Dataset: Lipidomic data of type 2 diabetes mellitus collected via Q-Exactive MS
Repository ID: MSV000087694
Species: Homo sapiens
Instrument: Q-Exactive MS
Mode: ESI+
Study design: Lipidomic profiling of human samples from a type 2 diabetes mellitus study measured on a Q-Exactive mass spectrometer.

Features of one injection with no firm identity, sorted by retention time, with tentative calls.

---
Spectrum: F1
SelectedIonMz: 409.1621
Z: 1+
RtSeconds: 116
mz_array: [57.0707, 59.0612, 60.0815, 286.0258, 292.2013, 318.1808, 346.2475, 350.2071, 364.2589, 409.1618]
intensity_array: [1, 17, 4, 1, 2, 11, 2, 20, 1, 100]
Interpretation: Ion formula C22H26NaO6+; adduct and structure open. Another ion of the same compound would help confirm this.

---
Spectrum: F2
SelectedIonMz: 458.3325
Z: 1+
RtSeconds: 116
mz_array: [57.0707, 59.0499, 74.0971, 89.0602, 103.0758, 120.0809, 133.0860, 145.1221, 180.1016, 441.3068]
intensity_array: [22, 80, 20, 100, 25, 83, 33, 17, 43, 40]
ann: ["C4H9+", "C3H7O+", null, "C4H9O2+", "C5H11O2+", null, "C6H13O3+", "C8H17O2+", "C10H14NO2+", "C21H45O9+"]
Interpretation: Ion formula C21H48NO9+; adduct and structure open. Class: Organooxygen compounds. A better scan would help confirm this.

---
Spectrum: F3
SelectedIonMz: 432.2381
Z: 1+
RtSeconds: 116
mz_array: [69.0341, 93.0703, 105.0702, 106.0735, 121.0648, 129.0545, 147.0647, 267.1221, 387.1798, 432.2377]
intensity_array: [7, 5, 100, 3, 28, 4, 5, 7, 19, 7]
ann: ["C4H5O+", "C7H9+", "C8H9+", null, "C8H9O+", "C6H9O3+", "C6H11O4+", null, null, "C24H34NO6+ (precursor)"]
Interpretation: Best ion formula, uncertain: C24H34NO6+.

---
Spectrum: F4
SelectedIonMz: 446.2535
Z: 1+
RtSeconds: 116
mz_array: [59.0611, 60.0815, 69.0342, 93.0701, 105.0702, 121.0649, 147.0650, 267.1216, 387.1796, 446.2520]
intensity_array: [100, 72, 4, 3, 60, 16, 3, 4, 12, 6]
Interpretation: Small ions: 121.0649 C8H9O+, 105.0702 C8H9+.

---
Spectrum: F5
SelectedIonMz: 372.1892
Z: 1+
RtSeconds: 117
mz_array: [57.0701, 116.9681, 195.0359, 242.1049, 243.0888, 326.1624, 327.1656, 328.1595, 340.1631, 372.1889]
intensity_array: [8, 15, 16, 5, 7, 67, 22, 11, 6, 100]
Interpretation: Ion formula C18H27N3NaO4+; adduct and structure open. Another ion of the same compound would help confirm this.

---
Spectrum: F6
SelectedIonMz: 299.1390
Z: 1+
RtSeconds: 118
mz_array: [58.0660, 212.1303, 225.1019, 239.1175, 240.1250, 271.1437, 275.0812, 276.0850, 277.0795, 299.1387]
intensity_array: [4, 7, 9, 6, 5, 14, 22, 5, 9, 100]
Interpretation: Best ion formula, uncertain: C17H19N2O3+.

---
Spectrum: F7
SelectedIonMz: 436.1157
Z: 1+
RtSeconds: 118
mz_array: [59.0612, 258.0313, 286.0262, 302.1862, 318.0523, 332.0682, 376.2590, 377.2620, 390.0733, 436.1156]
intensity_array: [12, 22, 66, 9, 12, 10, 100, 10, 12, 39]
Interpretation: Best ion formula, uncertain: C21H23ClNO7+. A better scan would help confirm this.

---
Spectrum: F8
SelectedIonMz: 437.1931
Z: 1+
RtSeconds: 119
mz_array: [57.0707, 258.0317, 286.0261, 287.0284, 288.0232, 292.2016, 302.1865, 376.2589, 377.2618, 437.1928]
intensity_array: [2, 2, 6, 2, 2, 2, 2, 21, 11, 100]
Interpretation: Best ion formula, uncertain: C24H30NaO6+. Another ion of the same compound would help confirm this.
